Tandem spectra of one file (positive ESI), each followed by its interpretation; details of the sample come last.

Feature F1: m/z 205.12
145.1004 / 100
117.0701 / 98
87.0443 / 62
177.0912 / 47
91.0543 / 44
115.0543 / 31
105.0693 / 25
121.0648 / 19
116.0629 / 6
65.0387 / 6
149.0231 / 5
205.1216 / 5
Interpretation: Low-mass fragments fit 87.0443 C4H7O2+, 65.0387 C5H5+. RT = 3.8 min

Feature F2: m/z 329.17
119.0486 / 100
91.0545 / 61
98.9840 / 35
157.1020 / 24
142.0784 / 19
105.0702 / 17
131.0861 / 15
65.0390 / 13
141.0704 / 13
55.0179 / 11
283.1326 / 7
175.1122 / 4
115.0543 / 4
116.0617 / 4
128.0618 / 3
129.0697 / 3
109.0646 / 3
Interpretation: Low-mass fragments fit 119.0486 C8H7O+, 105.0702 C8H9+, 91.0545 C7H7+, 65.0390 C5H5+, 55.0179 C3H3O+. RT = 3.8 min

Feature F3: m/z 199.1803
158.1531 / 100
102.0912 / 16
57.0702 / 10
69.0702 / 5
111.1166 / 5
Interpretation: Low-mass fragments fit 102.0912 C5H12NO+, 57.0702 C4H9+. RT = 3.8 min

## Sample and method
Organism or sample type: Homo sapiens
Instrument: Q Exactive
Preparation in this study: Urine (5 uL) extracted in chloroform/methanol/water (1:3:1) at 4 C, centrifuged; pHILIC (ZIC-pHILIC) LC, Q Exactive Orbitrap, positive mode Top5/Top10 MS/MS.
Clinical group: resistant hypertension patients
Smoking: NonSmoker
Method: pHILIC, Q Exactive, positive mode MS/MS
Material: urine
Extract: chloroform/methanol/water (1:3:1)
Title: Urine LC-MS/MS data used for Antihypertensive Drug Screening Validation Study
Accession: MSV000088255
